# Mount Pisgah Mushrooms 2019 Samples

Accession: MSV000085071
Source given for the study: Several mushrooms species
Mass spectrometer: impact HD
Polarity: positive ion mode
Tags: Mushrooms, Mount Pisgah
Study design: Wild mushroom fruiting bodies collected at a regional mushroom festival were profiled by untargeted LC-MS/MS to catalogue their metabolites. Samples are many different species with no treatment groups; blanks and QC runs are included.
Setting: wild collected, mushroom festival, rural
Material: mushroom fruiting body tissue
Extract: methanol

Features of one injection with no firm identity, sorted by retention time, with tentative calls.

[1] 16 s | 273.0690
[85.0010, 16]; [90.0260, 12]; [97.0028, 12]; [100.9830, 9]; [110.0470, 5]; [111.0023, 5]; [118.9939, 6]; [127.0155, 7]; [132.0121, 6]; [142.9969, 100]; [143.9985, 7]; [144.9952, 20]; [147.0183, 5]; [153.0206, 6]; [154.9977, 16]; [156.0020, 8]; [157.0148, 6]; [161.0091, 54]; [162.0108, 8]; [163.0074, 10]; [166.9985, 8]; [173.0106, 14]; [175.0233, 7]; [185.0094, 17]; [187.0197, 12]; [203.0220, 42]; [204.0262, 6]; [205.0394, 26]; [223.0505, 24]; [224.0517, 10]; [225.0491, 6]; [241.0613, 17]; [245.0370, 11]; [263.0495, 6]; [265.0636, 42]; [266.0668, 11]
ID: Precursor loses C2H4 to 245.0370.

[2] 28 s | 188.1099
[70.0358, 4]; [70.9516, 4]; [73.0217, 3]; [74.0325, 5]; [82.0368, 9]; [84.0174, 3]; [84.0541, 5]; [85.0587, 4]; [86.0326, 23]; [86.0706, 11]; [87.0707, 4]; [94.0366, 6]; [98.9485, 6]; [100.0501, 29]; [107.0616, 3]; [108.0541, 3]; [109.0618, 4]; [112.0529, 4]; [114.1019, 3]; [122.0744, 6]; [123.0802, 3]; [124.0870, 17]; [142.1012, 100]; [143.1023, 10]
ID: No confident match or formula.

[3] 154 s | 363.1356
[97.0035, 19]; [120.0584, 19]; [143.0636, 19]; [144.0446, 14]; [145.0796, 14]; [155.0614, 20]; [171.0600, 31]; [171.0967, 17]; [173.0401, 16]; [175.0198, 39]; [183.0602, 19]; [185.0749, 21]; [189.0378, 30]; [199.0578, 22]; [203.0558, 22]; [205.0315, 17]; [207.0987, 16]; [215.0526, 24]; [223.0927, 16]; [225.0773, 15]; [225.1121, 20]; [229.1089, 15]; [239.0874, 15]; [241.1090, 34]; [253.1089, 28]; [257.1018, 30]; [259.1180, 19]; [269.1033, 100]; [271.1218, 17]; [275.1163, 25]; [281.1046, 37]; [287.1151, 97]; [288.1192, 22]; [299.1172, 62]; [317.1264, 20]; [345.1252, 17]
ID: Precursor loses H2O to 345.1252.

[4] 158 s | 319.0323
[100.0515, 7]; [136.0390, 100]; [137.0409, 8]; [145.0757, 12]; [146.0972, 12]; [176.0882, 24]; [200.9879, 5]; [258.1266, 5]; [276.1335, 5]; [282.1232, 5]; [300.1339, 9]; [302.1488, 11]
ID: Unknown.

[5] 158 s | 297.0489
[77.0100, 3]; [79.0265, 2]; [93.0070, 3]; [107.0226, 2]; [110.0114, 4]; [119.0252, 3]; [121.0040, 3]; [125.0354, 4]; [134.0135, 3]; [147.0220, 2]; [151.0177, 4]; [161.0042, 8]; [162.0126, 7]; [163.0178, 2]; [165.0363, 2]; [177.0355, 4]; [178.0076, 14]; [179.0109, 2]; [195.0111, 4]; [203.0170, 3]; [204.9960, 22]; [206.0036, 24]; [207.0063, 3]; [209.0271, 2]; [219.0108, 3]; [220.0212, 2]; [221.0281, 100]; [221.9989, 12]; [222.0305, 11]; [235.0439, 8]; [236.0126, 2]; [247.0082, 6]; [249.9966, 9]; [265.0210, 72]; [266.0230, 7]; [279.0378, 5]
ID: Precursor loses CH4O to 265.0210. Ranked ion formulas (unconfirmed): C13H8F3N2O3+, score 0.50; C16H7F2N2O2+, score 0.49. Top candidate: [M+H]+ of C13H7F3N2O3. Under C13H8F3N2O3+: fragment formulas: 279.0378 C13H6F3N2O2+, 265.0210 C12H4F3N2O2+.

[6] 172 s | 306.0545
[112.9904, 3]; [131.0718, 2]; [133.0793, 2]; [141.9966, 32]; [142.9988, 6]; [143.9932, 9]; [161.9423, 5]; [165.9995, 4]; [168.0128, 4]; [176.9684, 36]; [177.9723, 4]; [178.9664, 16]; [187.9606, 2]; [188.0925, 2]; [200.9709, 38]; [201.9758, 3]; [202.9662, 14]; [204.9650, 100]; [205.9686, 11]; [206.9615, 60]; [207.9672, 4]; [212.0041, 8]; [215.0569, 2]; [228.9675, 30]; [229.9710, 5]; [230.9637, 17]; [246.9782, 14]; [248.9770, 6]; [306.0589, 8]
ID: Likely inorganic or metal-containing ion.

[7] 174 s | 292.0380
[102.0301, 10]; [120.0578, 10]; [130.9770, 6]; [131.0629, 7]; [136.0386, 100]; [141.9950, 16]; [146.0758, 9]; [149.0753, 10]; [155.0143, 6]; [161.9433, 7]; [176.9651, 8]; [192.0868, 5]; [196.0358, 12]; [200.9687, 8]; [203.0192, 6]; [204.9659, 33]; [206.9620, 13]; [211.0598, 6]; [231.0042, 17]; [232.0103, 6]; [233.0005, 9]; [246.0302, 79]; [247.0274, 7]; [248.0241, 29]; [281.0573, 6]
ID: Best ion formula, uncertain: C14H11ClNO4+.

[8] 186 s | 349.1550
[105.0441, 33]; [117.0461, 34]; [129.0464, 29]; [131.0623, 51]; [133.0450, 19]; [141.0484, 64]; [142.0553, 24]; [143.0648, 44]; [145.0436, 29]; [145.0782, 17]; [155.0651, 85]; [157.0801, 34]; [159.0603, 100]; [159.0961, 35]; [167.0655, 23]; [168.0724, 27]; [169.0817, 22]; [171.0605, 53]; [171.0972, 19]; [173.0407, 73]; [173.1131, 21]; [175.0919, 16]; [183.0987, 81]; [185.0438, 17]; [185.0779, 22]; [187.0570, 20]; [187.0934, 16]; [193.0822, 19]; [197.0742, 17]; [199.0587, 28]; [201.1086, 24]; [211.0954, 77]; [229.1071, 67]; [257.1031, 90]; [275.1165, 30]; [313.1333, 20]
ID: Precursor loses 2 H2O to 313.1333. Low-mass fragments fit 105.0441 C6H5N2+.

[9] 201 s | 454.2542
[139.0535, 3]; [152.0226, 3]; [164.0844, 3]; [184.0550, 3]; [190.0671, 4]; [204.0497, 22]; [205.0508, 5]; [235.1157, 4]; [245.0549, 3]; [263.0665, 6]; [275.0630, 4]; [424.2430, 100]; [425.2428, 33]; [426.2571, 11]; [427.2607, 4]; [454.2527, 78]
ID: Precursor loses CO to 426.2571, CH2O to 424.2430.

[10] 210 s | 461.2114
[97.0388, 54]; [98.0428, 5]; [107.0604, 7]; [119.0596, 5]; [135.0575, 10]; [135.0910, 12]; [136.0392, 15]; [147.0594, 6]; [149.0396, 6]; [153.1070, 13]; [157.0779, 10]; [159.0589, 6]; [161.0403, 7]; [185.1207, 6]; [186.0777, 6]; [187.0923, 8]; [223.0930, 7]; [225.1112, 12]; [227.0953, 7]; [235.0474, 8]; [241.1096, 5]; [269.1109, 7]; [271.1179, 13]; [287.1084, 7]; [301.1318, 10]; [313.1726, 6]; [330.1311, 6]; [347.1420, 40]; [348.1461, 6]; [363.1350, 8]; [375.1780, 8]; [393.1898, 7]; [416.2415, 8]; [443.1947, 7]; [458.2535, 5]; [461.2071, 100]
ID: Low-mass fragments fit 135.0910 C8H11N2+, 119.0596 C7H7N2+, 107.0604 C6H7N2+, 97.0388 C4H5N2O+.

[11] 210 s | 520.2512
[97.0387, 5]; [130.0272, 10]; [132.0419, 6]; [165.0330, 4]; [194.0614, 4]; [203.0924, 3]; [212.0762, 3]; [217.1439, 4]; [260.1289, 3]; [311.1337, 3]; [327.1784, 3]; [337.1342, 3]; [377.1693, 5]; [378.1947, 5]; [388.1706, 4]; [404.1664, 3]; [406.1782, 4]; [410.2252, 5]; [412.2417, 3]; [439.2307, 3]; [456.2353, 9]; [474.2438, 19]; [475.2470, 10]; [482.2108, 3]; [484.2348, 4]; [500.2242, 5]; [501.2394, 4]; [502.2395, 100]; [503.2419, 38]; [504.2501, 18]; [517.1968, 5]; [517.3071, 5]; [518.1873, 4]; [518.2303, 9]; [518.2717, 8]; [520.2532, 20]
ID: Precursor loses H2O to 502.2395, CH2O2 to 474.2438.

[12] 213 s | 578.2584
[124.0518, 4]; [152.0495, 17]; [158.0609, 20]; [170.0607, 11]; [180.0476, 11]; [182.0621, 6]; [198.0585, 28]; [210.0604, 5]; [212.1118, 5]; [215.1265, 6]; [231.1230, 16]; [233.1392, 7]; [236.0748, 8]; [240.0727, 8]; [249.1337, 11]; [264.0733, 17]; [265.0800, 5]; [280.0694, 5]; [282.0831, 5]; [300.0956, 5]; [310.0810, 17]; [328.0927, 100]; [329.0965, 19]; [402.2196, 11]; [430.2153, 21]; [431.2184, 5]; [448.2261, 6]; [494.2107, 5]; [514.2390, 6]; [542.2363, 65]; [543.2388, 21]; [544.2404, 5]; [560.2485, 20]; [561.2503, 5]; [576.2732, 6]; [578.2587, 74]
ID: Precursor loses H2O to 560.2485, 2 H2O to 542.2363.

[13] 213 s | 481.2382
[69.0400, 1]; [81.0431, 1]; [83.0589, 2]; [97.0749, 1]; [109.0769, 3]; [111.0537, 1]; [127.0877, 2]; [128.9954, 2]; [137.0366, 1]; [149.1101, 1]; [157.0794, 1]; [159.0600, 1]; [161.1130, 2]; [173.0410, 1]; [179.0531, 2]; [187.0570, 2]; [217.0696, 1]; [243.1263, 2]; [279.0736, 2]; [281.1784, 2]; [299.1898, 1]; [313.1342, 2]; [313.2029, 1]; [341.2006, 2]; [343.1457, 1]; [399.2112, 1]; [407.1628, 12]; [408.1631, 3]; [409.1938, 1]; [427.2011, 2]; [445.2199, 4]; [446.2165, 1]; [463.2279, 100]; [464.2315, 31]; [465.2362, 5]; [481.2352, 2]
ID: Precursor loses H2O to 463.2279. Ranked ion formulas (unconfirmed): C24H37N2O6S+, score 0.52. Top candidate: [M+H]+ of C24H36N2O6S. Under C24H37N2O6S+: main product ions: 463.2279 C24H35N2O5S+, 407.1628 C20H27N2O5S+.

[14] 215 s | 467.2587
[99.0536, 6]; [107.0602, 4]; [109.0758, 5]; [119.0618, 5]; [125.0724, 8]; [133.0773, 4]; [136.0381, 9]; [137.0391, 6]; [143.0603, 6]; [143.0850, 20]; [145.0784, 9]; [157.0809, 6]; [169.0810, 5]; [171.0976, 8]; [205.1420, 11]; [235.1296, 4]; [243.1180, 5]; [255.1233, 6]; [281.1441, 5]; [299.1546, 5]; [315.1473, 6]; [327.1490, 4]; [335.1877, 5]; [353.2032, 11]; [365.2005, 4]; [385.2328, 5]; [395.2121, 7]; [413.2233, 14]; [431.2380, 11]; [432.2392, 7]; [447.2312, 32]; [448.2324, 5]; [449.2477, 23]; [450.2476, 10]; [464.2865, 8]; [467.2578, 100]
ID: Precursor loses H2O to 449.2477, 2 H2O to 431.2380. Low-mass fragments fit 143.0850 C11H11+, 143.0603 C9H7N2+, 109.0758 C6H9N2+, 107.0602 C6H7N2+.

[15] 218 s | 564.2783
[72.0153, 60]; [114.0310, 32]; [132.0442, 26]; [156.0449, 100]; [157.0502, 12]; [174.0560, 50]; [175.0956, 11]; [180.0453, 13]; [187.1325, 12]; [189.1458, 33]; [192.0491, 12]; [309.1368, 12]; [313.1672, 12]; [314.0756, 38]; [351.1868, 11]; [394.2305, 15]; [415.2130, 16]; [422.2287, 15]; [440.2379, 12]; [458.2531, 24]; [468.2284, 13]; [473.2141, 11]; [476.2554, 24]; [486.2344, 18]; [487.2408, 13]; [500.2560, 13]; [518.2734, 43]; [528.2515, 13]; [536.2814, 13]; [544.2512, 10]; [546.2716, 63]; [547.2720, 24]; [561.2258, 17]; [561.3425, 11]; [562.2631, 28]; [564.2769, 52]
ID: Precursor loses CO to 536.2814, CH2O2 to 518.2734, C3H9NO2 to 473.2141.
